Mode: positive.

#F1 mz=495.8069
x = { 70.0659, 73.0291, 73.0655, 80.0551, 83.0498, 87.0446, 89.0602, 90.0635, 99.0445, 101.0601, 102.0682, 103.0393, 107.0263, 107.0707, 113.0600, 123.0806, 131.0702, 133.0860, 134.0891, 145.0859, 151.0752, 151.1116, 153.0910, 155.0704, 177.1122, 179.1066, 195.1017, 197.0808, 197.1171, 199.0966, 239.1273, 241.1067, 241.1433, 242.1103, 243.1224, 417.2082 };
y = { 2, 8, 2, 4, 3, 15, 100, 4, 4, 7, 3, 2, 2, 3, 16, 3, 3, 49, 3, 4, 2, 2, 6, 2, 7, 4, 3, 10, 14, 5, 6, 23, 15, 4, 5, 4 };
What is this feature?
Low-mass fragments fit 113.0600 C6H9O2+, 101.0601 C5H9O2+, 89.0602 C4H9O2+, 87.0446 C4H7O2+, 73.0291 C3H5O2+. RT 5.4 min.

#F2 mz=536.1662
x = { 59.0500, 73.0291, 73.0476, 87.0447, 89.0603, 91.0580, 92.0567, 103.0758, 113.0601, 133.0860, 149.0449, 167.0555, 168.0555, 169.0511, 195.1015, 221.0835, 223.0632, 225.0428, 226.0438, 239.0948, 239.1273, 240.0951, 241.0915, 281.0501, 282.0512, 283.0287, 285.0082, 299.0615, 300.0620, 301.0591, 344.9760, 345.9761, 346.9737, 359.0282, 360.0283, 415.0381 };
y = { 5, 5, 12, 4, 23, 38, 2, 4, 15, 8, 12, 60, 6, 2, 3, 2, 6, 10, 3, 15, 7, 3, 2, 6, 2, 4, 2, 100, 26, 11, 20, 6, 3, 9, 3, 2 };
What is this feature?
Likely siloxane background ion. Confidence 0.95. RT 5.3 min.

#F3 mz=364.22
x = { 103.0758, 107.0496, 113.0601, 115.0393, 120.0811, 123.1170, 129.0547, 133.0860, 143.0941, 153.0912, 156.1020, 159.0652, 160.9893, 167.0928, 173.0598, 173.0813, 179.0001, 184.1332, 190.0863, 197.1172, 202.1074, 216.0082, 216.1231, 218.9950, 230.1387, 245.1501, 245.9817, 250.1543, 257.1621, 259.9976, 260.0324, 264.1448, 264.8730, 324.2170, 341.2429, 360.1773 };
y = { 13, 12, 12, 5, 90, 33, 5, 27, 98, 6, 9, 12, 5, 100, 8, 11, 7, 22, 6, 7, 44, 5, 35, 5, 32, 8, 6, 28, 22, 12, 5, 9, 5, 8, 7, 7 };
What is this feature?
Low-mass fragments fit 123.1170 C9H15+, 120.0811 C8H10N+, 115.0393 C5H7O3+, 113.0601 C6H9O2+, 107.0496 C7H7O+, 103.0758 C5H11O2+. RT 5.4 min.

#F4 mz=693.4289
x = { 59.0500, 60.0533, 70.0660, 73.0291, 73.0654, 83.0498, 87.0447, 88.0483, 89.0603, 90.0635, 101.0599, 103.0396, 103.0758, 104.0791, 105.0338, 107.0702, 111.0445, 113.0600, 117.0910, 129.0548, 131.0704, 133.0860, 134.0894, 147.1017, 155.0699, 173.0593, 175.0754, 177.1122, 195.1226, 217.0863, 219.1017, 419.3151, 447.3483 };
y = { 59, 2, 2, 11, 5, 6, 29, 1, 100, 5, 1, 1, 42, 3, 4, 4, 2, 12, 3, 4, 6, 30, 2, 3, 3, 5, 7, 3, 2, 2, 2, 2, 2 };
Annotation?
Low-mass fragments fit 113.0600 C6H9O2+, 103.0758 C5H11O2+, 89.0603 C4H9O2+, 87.0447 C4H7O2+, 83.0498 C5H7O+, 73.0654 C4H9O+, 73.0291 C3H5O2+, 59.0500 C3H7O+. RT 5.3 min.

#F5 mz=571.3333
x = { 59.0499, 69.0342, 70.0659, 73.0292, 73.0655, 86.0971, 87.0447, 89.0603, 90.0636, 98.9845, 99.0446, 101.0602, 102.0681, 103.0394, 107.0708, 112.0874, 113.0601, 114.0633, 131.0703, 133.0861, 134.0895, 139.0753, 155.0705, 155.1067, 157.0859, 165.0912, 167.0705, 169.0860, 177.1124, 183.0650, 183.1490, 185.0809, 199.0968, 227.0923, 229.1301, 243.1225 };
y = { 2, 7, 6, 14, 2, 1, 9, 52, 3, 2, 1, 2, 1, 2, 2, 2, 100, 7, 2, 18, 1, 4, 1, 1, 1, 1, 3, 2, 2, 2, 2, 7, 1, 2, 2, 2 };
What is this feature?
Low-mass fragments fit 133.0861 C6H13O3+, 113.0601 C6H9O2+, 89.0603 C4H9O2+, 87.0447 C4H7O2+, 73.0292 C3H5O2+, 70.0659 C4H8N+, 69.0342 C4H5O+. RT 5.4 min.

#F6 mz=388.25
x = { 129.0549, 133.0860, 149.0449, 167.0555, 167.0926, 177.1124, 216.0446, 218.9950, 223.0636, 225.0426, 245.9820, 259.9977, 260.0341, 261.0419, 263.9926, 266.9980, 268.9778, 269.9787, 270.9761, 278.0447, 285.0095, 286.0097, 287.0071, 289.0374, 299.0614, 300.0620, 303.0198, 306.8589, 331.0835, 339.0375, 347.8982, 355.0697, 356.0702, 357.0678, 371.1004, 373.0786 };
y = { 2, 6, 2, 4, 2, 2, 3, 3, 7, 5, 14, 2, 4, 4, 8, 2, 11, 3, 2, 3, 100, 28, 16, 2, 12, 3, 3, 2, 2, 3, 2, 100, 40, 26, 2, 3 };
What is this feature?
Likely siloxane background ion. Confidence 0.95. RT 5.3 min.

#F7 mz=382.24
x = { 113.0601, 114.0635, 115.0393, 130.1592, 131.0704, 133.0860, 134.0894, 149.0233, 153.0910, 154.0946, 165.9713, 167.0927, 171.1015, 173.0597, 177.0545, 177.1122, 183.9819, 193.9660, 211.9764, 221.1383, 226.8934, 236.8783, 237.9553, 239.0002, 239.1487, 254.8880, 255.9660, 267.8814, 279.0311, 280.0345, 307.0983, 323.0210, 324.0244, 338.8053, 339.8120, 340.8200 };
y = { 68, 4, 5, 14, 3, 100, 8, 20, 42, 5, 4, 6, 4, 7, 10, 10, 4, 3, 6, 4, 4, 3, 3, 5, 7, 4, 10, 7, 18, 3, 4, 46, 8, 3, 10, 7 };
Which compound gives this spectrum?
Low-mass fragments fit 130.1592 C8H20N+, 113.0601 C6H9O2+. RT 5.4 min.

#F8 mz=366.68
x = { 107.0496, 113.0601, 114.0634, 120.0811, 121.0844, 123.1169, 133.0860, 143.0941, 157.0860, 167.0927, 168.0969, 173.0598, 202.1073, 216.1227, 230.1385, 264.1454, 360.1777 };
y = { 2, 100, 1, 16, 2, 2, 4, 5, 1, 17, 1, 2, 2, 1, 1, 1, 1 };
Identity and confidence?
Low-mass fragments fit 120.0811 C8H10N+, 113.0601 C6H9O2+. RT 5.4 min.

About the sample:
Organism or sample type: Theonella swinhoei
MS platform: Q Exactive
Preparation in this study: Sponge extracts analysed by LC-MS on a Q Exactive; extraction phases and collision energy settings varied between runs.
Study: Theonella swinhoei (white chemotype)
Accession: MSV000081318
